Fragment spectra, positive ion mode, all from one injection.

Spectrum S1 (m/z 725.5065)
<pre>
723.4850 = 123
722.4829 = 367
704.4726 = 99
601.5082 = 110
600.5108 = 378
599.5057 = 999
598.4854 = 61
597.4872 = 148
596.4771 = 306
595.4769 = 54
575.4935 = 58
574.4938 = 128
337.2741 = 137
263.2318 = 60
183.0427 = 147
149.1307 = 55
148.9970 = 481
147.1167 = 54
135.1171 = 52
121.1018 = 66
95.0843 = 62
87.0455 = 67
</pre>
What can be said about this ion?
Small ions: 147.1167 C11H15+, 135.1171 C10H15+, 121.1018 C9H13+. Formula: undetermined. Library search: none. It comes off at 609 s.

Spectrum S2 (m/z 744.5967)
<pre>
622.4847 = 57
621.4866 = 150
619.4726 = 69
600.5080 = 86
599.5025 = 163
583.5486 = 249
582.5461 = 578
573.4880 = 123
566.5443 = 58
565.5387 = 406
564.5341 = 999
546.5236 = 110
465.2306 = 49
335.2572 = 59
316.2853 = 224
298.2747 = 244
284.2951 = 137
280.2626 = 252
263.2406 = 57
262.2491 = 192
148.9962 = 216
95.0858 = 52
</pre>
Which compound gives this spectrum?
Likely the lipid HexCer 36:0;O4 (C42H83NO10, [M+H-H2O]+). It comes off at 626 s.
Peak assignments: m/z 599.5025 C39H67O4+ loss of C3H15NO5; m/z 582.5461 C36H72NO4+ loss of C6H10O5; m/z 564.5341 C36H70NO3+ loss of C6H12O6; m/z 546.5236 C36H68NO2+ loss of C6H14O7; m/z 335.2572 C21H35O3+; m/z 316.2853 C18H38NO3+; m/z 298.2747 C18H36NO2+; m/z 284.2951 C18H38NO+; m/z 280.2626 C18H34NO+; m/z 95.0858 C7H11+

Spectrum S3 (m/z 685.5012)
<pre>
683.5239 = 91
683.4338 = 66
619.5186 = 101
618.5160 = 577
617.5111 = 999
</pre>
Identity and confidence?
Ranked ion formulas (unconfirmed): C46H69O2S+ (score 0.11, explains 67%). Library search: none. It comes off at 761 s.

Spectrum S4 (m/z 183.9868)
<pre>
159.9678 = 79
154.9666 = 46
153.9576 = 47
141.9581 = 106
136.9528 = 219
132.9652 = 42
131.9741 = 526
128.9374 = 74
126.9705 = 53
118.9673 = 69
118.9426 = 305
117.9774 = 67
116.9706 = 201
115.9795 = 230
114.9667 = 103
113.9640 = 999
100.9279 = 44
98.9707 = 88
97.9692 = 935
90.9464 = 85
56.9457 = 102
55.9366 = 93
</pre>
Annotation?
Likely inorganic or metal-containing ion. It comes off at 813 s.

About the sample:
Source given for the study: food metagenome
MS platform: maXis
Study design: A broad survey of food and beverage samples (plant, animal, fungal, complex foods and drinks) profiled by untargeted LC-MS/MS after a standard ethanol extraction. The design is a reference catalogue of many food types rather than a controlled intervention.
Sample metadata: setting: solid material, frozen; extract: ethanol-water (19:1); method: C18 reverse phase UHPLC, ESI positive, Bruker maXis impact HD; food category: food_source_plant; material: Peas_cowpeas_field_peas_or_blackeye_peas_not_dried_cooked_NS_as_to_form_fat_not_added_in_cooking
Dataset: GFOP - Food - Beverage - Data set 1
